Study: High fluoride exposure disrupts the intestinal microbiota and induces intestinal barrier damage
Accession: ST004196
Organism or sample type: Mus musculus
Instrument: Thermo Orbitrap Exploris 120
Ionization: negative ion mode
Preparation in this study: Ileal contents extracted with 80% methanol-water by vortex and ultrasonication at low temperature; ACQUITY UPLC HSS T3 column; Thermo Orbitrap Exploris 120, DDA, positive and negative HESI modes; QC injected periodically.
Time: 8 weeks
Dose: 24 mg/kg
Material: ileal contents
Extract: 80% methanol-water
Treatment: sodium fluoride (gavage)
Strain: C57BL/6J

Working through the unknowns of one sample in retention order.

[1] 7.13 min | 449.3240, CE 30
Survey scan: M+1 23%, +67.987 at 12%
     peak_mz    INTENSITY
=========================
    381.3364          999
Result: Tentatively the lipid FA 24:1;O (C24H46O3, [M-H+HCOONa]-). This ion alone may not settle the call.
Peaks:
381.3364: C24H45O3- (loss of CHNaO2)

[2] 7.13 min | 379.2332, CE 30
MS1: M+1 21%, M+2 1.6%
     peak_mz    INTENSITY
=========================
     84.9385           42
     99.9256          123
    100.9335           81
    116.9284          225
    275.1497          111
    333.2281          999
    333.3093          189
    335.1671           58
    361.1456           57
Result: Tentative composition C18H35O8-. This ion alone may not settle the call.
Peaks:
275.1497: C13H23O6- (loss of C5H12O2)
333.2281: C17H33O6- (loss of CH2O2)

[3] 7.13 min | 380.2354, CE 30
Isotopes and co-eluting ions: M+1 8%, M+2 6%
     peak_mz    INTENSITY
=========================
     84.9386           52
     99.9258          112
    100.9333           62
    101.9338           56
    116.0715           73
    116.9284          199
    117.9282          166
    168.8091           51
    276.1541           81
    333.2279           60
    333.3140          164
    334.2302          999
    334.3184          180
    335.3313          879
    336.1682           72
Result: Mass differences fit CH2O2 to 334.2302.

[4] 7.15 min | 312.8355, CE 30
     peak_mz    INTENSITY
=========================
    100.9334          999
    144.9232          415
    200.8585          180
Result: Likely inorganic or metal-containing ion.

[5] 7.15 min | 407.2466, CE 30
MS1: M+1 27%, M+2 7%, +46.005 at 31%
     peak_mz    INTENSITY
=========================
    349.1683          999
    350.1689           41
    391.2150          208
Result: Tentative formulas, best first: C20H39O6S-, score 0.35.

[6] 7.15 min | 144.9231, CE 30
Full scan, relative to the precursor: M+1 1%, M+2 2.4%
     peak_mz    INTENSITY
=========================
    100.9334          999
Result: Likely inorganic or metal-containing ion. A better scan would help confirm this.

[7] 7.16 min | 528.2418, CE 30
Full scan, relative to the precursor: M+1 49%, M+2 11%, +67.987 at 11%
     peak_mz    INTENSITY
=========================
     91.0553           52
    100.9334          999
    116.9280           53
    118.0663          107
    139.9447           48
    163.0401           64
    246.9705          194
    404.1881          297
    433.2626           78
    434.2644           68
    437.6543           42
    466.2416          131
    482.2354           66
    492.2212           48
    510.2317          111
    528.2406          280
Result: Mass differences fit H2O to 510.2317.

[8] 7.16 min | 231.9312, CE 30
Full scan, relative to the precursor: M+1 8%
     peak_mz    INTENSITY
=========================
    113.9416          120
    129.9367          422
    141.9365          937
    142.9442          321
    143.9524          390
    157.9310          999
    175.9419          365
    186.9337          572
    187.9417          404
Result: Likely inorganic or metal-containing ion.

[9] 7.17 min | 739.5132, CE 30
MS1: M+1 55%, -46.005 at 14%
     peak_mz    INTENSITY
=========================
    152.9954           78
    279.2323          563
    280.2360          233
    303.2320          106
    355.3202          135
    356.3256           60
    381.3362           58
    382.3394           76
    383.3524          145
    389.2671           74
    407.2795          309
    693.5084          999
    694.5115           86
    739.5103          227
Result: Tentative composition C45H71O8-. This ion alone may not settle the call.
Peaks:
279.2323: C18H31O2-
303.2320: C20H31O2-
355.3202: C22H43O3-
381.3362: C24H45O3-
383.3524: C24H47O3-
407.2795: C24H39O5-
693.5084: C44H69O6- (loss of CH2O2)
739.5103: C45H71O8- (precursor)

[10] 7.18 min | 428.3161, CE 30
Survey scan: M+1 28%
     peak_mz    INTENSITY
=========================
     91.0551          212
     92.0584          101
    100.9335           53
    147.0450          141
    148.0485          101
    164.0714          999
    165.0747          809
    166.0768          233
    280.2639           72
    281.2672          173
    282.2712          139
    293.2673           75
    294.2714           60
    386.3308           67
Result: Tentatively the lipid FA 18:1 amide of phenylalanine (C27H43NO3, [M-H]-). Much of the strong signal is not assigned to this ion.

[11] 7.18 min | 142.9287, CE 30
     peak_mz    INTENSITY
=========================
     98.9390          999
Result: Likely inorganic or metal-containing ion. A better scan would help confirm this.

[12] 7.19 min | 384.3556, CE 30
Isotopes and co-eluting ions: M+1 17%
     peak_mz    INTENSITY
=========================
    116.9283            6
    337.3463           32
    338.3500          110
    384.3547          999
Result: The ion is C24H47O3-. The selected precursor is its M+1 isotope peak.

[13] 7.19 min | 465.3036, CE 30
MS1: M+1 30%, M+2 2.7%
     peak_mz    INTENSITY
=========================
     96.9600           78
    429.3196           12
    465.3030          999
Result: [M-H]- of C27H46O4S; probably cholesterol sulfate, CC(C)CCCC(C)C1CCC2C3CC=C4CC(OS(=O)(=O)O)CCC4(C)C3CCC12C or a near isomer. Likely class: Steroids and steroid derivatives. A better scan would help confirm this.
Peaks:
96.9600: HO4S-
465.3030: C27H45O4S- (precursor)
Ranked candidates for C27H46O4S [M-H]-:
cholesterol sulfate, CC(C)CCCC(C)C1CCC2C3CC=C4CC(OS(=O)(=O)O)CCC4(C)C3CCC12C, p=0.40
CC(CCC(C)(C)C)C1CCC2C3CC=C4CC(OS(=O)(=O)O)CCC4(C)C3CCC12C, p=0.04
not listed, p=0.56

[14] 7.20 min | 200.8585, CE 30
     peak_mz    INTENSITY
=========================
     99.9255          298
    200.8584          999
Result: Likely inorganic or metal-containing ion.

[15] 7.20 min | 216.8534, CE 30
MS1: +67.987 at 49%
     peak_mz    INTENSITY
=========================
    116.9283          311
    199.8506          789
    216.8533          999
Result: Likely inorganic or metal-containing ion.

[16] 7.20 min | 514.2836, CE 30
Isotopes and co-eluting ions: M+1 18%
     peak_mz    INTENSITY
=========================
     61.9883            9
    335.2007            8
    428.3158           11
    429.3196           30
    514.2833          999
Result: Tentative composition C26H44NO7S-. A better scan would help confirm this.

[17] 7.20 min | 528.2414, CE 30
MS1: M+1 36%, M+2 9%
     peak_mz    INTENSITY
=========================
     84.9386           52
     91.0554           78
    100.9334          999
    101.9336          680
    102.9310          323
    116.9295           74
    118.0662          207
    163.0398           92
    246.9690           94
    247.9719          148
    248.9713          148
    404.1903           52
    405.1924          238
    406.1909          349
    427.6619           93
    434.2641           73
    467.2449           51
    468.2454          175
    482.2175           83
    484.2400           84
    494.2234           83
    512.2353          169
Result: Not annotated.

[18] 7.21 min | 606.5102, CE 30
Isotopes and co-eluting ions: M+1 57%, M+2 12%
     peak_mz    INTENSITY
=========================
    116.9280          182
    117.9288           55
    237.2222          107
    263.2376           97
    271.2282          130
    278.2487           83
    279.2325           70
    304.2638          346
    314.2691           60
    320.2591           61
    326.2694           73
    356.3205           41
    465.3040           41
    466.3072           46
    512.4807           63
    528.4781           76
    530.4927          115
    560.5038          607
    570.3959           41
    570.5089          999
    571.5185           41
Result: The ion is C37H68NO5-. Likely class: Sphingolipids.
Peaks:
237.2222: C16H29O-
263.2376: C18H31O-
271.2282: C16H31O3-
278.2487: C18H32NO-
279.2325: C18H31O2-
304.2638: C20H34NO-
314.2691: C18H36NO3-
320.2591: C20H34NO2-
326.2694: C19H36NO3-
528.4781: C35H62NO2- (loss of C2H6O3)
530.4927: C35H64NO2- (loss of C2H4O3)
560.5038: C36H66NO3- (loss of CH2O2)

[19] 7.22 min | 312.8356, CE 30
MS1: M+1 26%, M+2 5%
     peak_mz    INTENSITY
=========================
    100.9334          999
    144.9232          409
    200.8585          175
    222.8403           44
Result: Likely inorganic or metal-containing ion.

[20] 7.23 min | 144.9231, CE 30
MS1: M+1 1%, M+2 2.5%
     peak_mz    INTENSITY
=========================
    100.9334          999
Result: Likely inorganic or metal-containing ion. A better scan would help confirm this.

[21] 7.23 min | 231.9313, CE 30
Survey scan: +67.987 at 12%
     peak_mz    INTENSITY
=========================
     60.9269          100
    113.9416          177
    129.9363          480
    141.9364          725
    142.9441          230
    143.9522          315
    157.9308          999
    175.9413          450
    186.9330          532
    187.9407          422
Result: Likely inorganic or metal-containing ion.

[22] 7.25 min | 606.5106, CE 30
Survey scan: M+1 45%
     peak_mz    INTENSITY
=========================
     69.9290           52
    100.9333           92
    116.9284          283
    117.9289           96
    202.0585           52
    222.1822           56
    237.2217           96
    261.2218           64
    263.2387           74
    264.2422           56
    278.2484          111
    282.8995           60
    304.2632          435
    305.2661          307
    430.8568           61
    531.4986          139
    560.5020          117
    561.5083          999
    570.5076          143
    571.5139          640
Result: Tentative composition C37H68NO5-.
